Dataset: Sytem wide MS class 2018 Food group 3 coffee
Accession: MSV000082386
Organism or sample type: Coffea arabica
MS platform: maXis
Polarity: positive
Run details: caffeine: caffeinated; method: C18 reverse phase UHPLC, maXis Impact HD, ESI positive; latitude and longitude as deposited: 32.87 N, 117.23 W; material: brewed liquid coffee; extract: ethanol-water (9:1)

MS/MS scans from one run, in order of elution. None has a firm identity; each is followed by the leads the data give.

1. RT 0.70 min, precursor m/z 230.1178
154.0672=6,172.0767=7 = C11H10NO+,200.0704=39 = C12H10NO2+,201.0732=5,214.0884=6,215.0951=100 = C13H13NO2+•,216.0966=12,217.0984=5,230.1183=63 = C14H16NO2+ (precursor)
-> Tentative composition C14H16NO2+. This spectrum alone may not be enough to confirm it.

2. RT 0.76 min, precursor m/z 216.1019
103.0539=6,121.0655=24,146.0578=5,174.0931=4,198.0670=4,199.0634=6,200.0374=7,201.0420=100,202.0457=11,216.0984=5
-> The ion is C13H14NO2+. A better scan would help confirm this. Some main peaks are unassigned, so the spectrum may be mixed.

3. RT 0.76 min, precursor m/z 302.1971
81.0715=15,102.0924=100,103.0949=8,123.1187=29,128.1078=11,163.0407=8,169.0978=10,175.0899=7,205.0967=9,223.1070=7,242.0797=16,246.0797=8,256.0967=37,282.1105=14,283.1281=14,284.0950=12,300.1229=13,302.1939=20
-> The ion is C15H28NO5+. A better scan would help confirm this. Some main peaks are unassigned, so the spectrum may be mixed.

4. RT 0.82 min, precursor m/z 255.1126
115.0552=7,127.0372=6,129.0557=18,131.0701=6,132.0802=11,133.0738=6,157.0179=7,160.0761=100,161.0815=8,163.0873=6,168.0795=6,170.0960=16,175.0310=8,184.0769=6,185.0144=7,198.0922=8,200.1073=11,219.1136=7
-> Candidate ion formulas, none certain: C15H15N2O2+, score 0.35.

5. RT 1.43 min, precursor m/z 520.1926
110.0827=4,123.0900=6,163.0385=16,167.0817=18 = C8H11N2O2+,278.1496=10,296.1609=13 = C14H22N3O4+,297.1643=6,301.1167=5 = C13H19NO7+•,304.1304=3 = C15H18N3O4+,322.1408=4 = C15H20N3O5+,340.1545=9 = C20H22NO4+,341.1561=4,358.1643=4 = C17H26O8+•,476.2035=15 = C23H30N3O8+,502.1794=5,518.1603=3,520.1931=100 = C24H30N3O10+ (precursor)
-> Tentative composition C24H30N3O10+.

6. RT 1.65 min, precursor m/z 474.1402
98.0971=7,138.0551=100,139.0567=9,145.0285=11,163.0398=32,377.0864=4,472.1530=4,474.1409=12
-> Low-mass fragments fit 138.0551 C7H8NO2+, 98.0971 C6H12N+.

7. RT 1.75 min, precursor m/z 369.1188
117.0330=15 = C8H5O+,135.0437=5 = C8H7O2+,145.0283=61 = C9H5O2+,146.0332=8,149.0588=8,163.0388=28,164.0438=7,177.0552=100 = C10H9O3+,178.0597=11,192.0877=27,195.0628=5,238.0955=8
-> [M+H]+ of C17H20O9; a weak lead is 3-O-Feruloylquinic acid, COc1cc(C=CC(=O)OC2CC(O)(C(=O)O)CC(O)C2O)ccc1O or something close to it. This spectrum alone may not be enough to confirm it.
Possible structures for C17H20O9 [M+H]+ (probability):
4-Feruloylquinic acid, COc1cc(C=CC(=O)OC2C(O)CC(O)(C(=O)O)CC2O)ccc1O (0.07)
3-O-Feruloylquinic acid, COc1cc(C=CC(=O)OC2CC(O)(C(=O)O)CC(O)C2O)ccc1O (0.05)
none of these (0.88)

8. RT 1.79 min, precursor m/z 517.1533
111.0442=6 = C6H7O2+,135.0431=8,145.0278=8,163.0400=100,164.0441=16,167.0814=19,177.0569=5
-> [M+H]+ of C22H28O14; a weak lead is O=C(C=Cc1ccc(OC2OC(CO)C(O)C(O)C2O)c(O)c1)OC1CC(O)(C(=O)O)CC(O)C1O or something close to it.
Possible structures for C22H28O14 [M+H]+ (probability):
O=C(C=Cc1ccc(OC2OC(CO)C(O)C(O)C2O)c(O)c1)OC1CC(O)(C(=O)O)CC(O)C1O (0.09)
4-O-(4-O-glucopyranosylcaffeoyl)quinic acid, O=C(C=Cc1ccc(OC2OC(CO)C(O)C(O)C2O)c(O)c1)OC1C(O)CC(O)(C(=O)O)CC1O (0.06)
none of these (0.85)

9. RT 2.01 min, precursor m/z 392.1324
110.0729=5,124.9925=7,135.0436=15 = C8H7O2+,138.0676=25 = C8H10O2+•,145.0293=12 = C9H5O2+,163.0390=46,164.0444=4,189.0087=4,195.0879=100 = C7H15O6+,196.0884=9,237.0035=7,249.0261=6,255.0158=8,273.0245=9,287.0684=5,390.1584=5,392.1303=27 = C17H23NNaO8+ (precursor)
-> Ion C17H23NNaO8+, likely [M+Na]+ of C17H23NO8; structure open. Another ion of the same compound would help confirm this.

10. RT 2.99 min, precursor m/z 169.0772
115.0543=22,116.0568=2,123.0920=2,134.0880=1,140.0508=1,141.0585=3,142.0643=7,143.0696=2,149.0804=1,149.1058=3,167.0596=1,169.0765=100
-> Low-mass fragments fit 115.0543 C9H7+.

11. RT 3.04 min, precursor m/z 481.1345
163.0386=54,175.0412=11,191.0697=8,192.0665=6,201.0558=9 = C12H9O3+,202.0629=6,214.1073=8,215.0280=6,219.0646=19,220.0686=9,229.0504=23 = C13H9O4+,233.0457=9 = C12H9O5+,247.0604=100 = C13H11O5+,248.0654=18,289.0692=23,307.0835=9,478.1959=6,479.1905=10
-> Tentative composition C22H25O12+. Another ion of the same compound would help confirm this.

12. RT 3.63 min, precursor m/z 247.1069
112.0400=18 = C5H6NO2+,115.0526=7,118.0655=30 = C8H8N+ (*c1c[nH]c2ccccc12),120.0797=14,130.0645=44,132.0802=54,133.0824=11,142.0634=20,144.0812=32 = C10H10N+,146.0604=75 = C9H8NO+,154.0744=29 = C7H10N2O2+•,158.0855=8,159.0918=100 = C10H11N2+ tryptophan immonium,160.0782=9,170.0595=40,188.0721=60 = C11H10NO2+ (*C(Cc1c[nH]c2ccccc12)C(=O)O),202.0864=10 = C12H12NO2+,228.0995=7
-> [M+H]+ of C13H14N2O3, probably N-Acetyltryptophan, CC(=O)NC(Cc1c[nH]c2ccccc12)C(=O)O. A better scan would help confirm this.
Possible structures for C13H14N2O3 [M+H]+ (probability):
N-Acetyltryptophan, CC(=O)NC(Cc1c[nH]c2ccccc12)C(=O)O (0.75)
none of these (0.25)

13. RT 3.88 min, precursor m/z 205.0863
115.0550=45 = C9H7+,116.0622=29 = C9H8+•,117.0695=38 = C9H9+,131.0854=8 = C10H11+,141.0690=23,143.0496=6 = C10H7O+,144.0575=30 = C10H8O+•,145.0641=55,146.0669=8,147.0435=13,159.0804=9 = C11H11O+,161.0599=13 = C10H9O2+,162.0681=33 = C10H10O2+•,163.0749=39 = C10H11O2+,169.0631=7,187.0784=12,190.0618=18,205.0862=100 = C12H13O3+ (precursor)
-> The ion is C12H13O3+.

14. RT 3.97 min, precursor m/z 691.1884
145.0281=8 = C9H5O2+,163.0394=100,164.0430=10,177.0560=18 = C10H9O3+,339.1135=7,688.2585=7,689.2211=5
-> Ion C32H35O17+, likely [M+H]+ of C32H34O17; structure open.

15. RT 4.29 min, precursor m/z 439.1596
135.0445=12 = C8H7O2+,145.0281=8 = C9H5O2+,163.0392=100,164.0423=10
-> Ion C21H27O10+, likely [M+H]+ of C21H26O10; structure open.

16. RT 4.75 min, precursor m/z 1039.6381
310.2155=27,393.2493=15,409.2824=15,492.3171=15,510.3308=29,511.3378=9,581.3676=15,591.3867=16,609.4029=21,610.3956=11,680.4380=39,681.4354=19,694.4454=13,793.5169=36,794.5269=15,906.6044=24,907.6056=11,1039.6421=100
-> Tentative composition C49H87N10O14+.

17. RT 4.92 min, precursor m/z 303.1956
105.0689=22,119.0856=40 = C9H11+,131.0862=71 = C10H11+,142.0786=12 = C11H10+•,143.0845=13,145.1017=21 = C11H13+,155.0863=29 = C12H11+,157.1031=17,169.1021=16 = C13H13+,171.1174=14 = C13H15+,183.1152=30,197.1334=16 = C15H17+,211.1472=100,212.1486=15,229.1221=13 = C15H17O2+,239.1409=15,239.1806=16 = C18H23+,285.1851=18 = C19H25O2+
-> The ion is C19H27O3+.

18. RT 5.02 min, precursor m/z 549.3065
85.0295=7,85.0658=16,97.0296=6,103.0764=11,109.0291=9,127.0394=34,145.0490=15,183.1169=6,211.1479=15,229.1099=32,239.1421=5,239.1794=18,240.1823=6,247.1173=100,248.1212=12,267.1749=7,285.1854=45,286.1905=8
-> The ion is C30H45O9+.

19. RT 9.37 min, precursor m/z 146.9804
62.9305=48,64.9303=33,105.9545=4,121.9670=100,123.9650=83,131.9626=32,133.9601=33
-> Likely inorganic or metal-containing ion.

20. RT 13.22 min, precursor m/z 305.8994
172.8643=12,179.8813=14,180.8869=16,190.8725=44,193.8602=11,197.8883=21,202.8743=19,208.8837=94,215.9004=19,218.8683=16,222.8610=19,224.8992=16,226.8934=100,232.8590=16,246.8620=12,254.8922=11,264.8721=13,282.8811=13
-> Likely inorganic or metal-containing ion.
